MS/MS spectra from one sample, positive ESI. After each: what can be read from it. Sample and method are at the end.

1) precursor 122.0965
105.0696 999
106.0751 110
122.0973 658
Ion formula C8H12N+; adduct and structure open. Likely class: Benzene and substituted derivatives. It comes off at 52 s.
Peaks: 122.0973 C8H12N+ (precursor); 105.0696 C8H9+ loss of NH3

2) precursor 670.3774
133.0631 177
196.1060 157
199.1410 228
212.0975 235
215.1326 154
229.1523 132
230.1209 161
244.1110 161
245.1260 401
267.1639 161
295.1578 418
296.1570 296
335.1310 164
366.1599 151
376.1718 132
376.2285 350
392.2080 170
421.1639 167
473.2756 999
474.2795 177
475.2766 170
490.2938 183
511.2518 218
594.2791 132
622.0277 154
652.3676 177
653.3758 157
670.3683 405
Precursor loses H2O to 652.3676. It comes off at 303 s.

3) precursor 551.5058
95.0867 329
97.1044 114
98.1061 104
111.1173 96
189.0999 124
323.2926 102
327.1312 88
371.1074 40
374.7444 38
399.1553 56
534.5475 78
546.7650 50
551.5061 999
Fragments with one fitting formula: 111.1173 C8H15+, 95.0867 C7H11+. It comes off at 558 s.

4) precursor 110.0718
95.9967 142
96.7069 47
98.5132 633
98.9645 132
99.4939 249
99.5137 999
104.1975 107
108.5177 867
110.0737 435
Ion formula C5H8N3+; adduct and structure open. This scan alone may not settle the call. Much of the strong signal is not assigned to this ion. It comes off at 597 s.

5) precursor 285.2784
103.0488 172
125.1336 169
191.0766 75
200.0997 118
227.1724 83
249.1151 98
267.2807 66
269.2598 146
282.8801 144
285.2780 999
Ion formula probably C18H37O2+. This scan alone may not settle the call. It comes off at 410 s.

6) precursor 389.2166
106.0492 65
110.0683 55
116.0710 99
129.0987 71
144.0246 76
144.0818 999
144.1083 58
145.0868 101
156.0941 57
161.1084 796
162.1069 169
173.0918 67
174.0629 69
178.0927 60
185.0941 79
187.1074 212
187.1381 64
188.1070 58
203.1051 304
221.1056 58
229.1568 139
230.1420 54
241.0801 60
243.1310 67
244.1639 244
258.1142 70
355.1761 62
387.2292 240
Fragments with one fitting formula: 116.0710 C5H10NO2+, 106.0492 C3H8NO3+. It comes off at 77 s.

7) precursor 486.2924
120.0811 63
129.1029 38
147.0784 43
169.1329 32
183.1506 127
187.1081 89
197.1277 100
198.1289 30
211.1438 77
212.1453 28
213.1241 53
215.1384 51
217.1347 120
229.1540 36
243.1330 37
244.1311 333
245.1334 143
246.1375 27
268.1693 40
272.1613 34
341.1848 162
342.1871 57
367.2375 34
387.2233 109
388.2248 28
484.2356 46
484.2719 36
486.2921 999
Ion C22H40N5O7+, likely [M+H]+ of C22H39N5O7; structure open. It comes off at 132 s.
Peaks: 486.2921 C22H40N5O7+ (precursor); 387.2233 C17H31N4O6+ loss of C5H9NO; 272.1613 C12H22N3O4+; 243.1330 C11H19N2O4+; 229.1540 C11H21N2O3+; 217.1347 C13H17N2O+; 215.1384 C10H19N2O3+; 213.1241 C10H17N2O3+; 211.1438 C11H19N2O2+; 197.1277 C10H17N2O2+; 187.1081 C8H15N2O3+; 183.1506 C10H19N2O+; 169.1329 C9H17N2O+; 129.1029 C6H13N2O+; 120.0811 C8H10N+

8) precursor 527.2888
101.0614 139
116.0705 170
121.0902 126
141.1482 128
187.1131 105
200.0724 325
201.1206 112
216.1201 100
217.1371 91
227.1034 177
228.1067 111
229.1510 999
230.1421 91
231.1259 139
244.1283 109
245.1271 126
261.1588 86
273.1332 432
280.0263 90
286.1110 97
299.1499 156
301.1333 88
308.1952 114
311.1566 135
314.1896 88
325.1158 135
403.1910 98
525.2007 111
Fragments with one fitting formula: 116.0705 C5H10NO2+, 101.0614 C5H9O2+. It comes off at 263 s.

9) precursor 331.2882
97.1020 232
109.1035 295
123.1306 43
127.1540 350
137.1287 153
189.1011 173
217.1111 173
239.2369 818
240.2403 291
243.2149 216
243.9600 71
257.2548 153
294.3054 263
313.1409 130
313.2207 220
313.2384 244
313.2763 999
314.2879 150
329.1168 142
Precursor loses H2O to 313.2763. Fragments with one fitting formula: 97.1020 C7H13+. It comes off at 427 s.

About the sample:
Source: Staphylococcus epidermidis
Instrument: maXis
Preparation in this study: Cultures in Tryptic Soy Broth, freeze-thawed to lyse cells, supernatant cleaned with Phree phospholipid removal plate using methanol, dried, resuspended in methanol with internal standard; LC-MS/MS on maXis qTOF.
Setting: healthy human skin isolate
Material: bacterial culture supernatant extract
Extract: methanol
Medium: Tryptic Soy Broth
Dataset: Staphylococcus healthy skin isolates
Accession: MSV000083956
